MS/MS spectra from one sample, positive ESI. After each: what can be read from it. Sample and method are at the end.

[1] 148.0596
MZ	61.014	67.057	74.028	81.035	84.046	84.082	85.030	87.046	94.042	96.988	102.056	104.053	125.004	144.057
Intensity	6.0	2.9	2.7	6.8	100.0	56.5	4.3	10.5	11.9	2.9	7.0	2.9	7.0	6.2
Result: The ion is C5H10NO4+. Eluted at 0.3 min.

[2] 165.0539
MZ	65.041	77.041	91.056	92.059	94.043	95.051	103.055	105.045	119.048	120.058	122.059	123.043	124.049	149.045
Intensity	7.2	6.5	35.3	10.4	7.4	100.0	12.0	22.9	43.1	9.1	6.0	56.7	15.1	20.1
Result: The ion is C9H9O3+. This scan alone may not settle the call. Some main peaks are unassigned, so the spectrum may be mixed. Eluted at 0.4 min.

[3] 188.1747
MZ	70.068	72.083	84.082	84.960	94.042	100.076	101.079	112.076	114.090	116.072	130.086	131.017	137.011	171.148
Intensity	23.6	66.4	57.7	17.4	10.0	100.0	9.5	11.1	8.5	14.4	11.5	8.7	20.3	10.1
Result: The ion is C9H22N3O+. This scan alone may not settle the call. Eluted at 0.2 min.

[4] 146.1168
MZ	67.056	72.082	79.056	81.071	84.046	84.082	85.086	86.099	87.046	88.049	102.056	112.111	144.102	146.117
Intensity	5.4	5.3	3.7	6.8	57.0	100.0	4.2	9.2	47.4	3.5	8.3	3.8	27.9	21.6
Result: The ion is C7H16NO2+. This scan alone may not settle the call. Eluted at 0.2 min.

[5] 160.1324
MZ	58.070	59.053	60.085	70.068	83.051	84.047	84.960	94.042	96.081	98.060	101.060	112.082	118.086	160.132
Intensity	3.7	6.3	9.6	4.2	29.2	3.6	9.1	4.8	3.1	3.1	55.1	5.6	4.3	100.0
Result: The ion is C8H18NO2+. This scan alone may not settle the call. Eluted at 0.3 min.

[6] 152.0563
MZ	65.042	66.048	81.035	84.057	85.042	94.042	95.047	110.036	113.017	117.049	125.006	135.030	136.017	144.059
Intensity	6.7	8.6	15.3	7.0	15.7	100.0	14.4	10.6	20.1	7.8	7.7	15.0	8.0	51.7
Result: The ion is C5H6N5O+. Some main peaks are unassigned, so the spectrum may be mixed. Eluted at 0.4 min.

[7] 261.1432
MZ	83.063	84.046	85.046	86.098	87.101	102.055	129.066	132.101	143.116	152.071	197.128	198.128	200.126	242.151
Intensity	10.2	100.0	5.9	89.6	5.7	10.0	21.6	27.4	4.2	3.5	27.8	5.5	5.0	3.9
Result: The ion is C11H21N2O5+. This scan alone may not settle the call. Eluted at 0.6 min.

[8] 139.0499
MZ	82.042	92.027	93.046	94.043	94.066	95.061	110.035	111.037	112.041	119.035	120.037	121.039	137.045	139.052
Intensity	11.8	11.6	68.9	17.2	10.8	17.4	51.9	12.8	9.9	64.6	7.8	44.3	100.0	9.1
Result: [M+H]+ of C6H6N2O2, probably Urocanic acid, O=C(O)C=Cc1cnc[nH]1. Eluted at 0.3 min.

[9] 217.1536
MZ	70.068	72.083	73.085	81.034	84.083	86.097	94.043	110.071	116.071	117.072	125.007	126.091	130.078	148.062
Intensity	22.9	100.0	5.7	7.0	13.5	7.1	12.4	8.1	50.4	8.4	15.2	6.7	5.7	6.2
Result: The ion is C10H21N2O3+. This scan alone may not settle the call. Some main peaks are unassigned, so the spectrum may be mixed. Eluted at 0.4 min.

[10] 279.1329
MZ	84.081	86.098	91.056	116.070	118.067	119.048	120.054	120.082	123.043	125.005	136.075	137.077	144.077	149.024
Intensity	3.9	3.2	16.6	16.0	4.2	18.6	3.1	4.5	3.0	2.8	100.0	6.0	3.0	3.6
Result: Likely formula C14H18N2O4 ([M+H]+, ion C14H19N2O4+). Likely class: Carboxylic acids and derivatives. This scan alone may not settle the call. (p = 0.74). Eluted at 0.7 min.
Assigned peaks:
- 116.070 C5H10NO2+
- 119.048 C8H7O+
- 136.075 C8H10NO+

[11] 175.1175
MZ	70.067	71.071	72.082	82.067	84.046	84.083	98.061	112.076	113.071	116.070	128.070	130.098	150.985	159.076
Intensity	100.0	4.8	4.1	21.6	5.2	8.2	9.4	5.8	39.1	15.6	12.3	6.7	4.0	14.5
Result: The ion is C6H15N4O2+. This scan alone may not settle the call. Some main peaks are unassigned, so the spectrum may be mixed. Eluted at 0.3 min.

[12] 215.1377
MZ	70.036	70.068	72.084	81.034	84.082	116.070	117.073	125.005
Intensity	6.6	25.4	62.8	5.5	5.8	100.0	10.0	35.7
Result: The ion is C10H19N2O3+. This scan alone may not settle the call. Some main peaks are unassigned, so the spectrum may be mixed. Eluted at 0.5 min.

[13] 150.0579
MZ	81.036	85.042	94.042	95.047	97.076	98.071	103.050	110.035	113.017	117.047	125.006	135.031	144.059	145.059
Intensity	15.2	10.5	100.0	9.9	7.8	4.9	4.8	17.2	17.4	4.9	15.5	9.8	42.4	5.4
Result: Ion formula probably C5H12NO2S+. This scan alone may not settle the call. Some main peaks are unassigned, so the spectrum may be mixed. Eluted at 0.4 min.

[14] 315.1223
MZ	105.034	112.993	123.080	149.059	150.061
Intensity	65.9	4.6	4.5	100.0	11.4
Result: [M+H]+ of C18H18O5, probably Diethylene glycol dibenzoate, O=C(OCCOCCOC(=O)c1ccccc1)c1ccccc1. (p = 0.84). Eluted at 0.1 min.
Ranked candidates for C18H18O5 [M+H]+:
- Diethylene glycol dibenzoate, O=C(OCCOCCOC(=O)c1ccccc1)c1ccccc1, p=84%
- other, p=16%
Assigned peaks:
- 105.034 C7H5O+ benzoyl
- 123.080 C8H11O+
- 149.059 C9H9O2+ (piece *CCOC(=O)c1ccccc1)

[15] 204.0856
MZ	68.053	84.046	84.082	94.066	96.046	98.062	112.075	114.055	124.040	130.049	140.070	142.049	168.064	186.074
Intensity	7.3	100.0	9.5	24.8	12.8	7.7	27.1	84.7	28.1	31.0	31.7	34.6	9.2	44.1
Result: The ion is C8H14NO5+. Likely class: Carboxylic acids and derivatives. (p = 1.00). Eluted at 0.3 min.
Assigned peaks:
- 94.066 C6H8N+
- 112.075 C6H10NO+ (C2H4O4 lost)
- 114.055 C5H8NO2+ (C3H6O3 lost)
- 124.040 C6H6NO2+ (C2H8O3 lost)
- 130.049 C5H8NO3+ (C3H6O2 lost)
- 140.070 C7H10NO2+ (CH2O2 + H2O lost)
- 142.049 C6H8NO3+ (C2H6O2 lost)
- 186.074 C8H12NO4+ (H2O lost)

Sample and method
Organism or sample type: Homo sapiens
Acquired on: maXis
Preparation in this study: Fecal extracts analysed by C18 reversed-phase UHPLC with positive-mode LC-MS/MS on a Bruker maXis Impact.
Run details: material: feces; method: C18 RP-UHPLC, positive mode, Bruker maXis Impact; treatment: baseline before ketone supplementation; time: baseline
Data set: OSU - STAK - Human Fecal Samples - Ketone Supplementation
